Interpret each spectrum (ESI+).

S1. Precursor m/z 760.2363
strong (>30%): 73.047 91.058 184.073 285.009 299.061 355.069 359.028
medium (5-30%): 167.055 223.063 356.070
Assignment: Reads as siloxane background ion. Estimated probability 0.95. RT 566 s.

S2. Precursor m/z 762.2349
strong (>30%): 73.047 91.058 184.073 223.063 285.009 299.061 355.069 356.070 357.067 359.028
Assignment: No confident match or formula. RT 568 s.

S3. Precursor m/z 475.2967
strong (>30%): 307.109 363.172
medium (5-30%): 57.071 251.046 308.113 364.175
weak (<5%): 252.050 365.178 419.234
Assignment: Ion C28H44O4P+, likely [M+H]+ of C28H43O4P; structure open. RT 570 s.

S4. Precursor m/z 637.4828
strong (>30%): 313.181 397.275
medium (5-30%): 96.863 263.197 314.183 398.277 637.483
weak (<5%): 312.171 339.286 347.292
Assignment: Composition C36H70NaO5S+; not identified further. Another ion of the same compound would help confirm this. RT 585 s.

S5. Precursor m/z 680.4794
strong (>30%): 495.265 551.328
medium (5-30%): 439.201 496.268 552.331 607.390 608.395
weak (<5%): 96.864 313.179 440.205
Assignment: Ion formula probably C42H67NO4P+. RT 598 s.

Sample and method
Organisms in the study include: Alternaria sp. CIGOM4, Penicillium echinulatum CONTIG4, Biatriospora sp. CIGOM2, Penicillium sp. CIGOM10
Acquired on: Q Exactive Plus
Study design: Fungal strains from deep-sea sediments of the Gulf of Mexico were grown on rice medium under different temperature and light conditions (OSMAC) to explore chemical diversity and antimicrobial potential. Extracts were profiled by LC-MS/MS and molecular networking.
Sample metadata: material: fungal solid rice culture extract; extract: methanol-chloroform 1:1, defatted with hexane
Dataset: SELECTED DEEP SEA SEDIMENT FUNGI CIGOM 20211012
Keywords: marine fungi, deep-sea sediments, metabolomics
Repository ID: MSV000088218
